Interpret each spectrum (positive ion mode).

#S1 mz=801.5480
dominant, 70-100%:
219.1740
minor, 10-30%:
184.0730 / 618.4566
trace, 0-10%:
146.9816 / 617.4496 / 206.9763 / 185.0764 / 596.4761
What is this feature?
[M+NH4]+ of C48H69N3O6; best candidate, uncertain: Irganox 3114, CC(C)(C)c1cc(Cn2c(=O)n(Cc3cc(C(C)(C)C)c(O)c(C(C)(C)C)c3)c(=O)n(Cc3cc(C(C)(C)C)c(O)c(C(C)(C)C)c3)c2=O)cc(C(C)(C)C)c1O. Another ion of the same compound would help confirm this. Confidence 0.57. RT 46.7 min.
Peaks: 617.4496 C36H61N2O6+; 219.1740 C15H23O+; 184.0730 C9H12O4+•

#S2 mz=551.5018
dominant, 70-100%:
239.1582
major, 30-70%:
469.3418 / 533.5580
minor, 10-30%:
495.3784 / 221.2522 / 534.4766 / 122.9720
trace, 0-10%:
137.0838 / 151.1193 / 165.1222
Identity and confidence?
Ion formula C35H67O4+; adduct and structure open. A better scan would help confirm this. Much of the strong signal is not assigned to this ion. RT 48.0 min.

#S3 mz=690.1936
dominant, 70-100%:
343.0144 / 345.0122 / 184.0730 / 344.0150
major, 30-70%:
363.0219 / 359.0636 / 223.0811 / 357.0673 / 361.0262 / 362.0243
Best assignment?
Formula: undetermined. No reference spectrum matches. RT 61.5 min.

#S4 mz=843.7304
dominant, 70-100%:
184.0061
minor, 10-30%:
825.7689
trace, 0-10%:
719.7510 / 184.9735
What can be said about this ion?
Tentative composition C49H100N2O6P+. A better scan would help confirm this. RT 66.0 min.

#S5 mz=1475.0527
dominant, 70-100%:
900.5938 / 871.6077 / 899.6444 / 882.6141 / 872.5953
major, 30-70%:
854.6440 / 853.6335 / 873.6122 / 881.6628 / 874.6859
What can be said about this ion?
Tentative composition C81H152NO17P2+. The selected precursor is its M+2 isotope peak. RT 68.4 min.

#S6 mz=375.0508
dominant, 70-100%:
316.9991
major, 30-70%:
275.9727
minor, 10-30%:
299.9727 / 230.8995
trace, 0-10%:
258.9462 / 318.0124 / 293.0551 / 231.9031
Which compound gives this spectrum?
Ranked ion formulas (unconfirmed): C12H16N4O6PS+ (78% of fragment height). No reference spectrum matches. RT 77.3 min.

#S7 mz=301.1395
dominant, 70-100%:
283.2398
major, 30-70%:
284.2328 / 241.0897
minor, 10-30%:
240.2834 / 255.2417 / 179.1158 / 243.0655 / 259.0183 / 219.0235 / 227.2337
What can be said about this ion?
Ion formula C16H22NaO4+; adduct and structure open. Another ion of the same compound would help confirm this. Much of the strong signal is not assigned to this ion. RT 82.8 min.

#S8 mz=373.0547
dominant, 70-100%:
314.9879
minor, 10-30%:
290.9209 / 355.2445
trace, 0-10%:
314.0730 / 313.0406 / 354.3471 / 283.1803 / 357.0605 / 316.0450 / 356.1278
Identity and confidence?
Likely inorganic or metal-containing ion. A better scan would help confirm this. Confidence 0.78. RT 84.2 min.

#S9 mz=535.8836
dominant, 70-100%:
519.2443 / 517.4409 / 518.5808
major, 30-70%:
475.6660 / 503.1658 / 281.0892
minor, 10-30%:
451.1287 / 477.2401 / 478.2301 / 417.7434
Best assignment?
Likely inorganic or metal-containing ion. A better scan would help confirm this. Confidence 0.78. RT 84.4 min.

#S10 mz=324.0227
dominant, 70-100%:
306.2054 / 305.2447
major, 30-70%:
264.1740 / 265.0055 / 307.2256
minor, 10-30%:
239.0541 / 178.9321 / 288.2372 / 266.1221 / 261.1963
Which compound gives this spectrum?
Formula: undetermined. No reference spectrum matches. RT 84.5 min.

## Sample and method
Species: Homo sapiens
Acquired on: LTQ Orbitrap Velos
Treatment: icMERS-CoV infection
Time: 7 hours
Method: lipidomics, positive mode
Material: Calu-3 2B4 cells
Title: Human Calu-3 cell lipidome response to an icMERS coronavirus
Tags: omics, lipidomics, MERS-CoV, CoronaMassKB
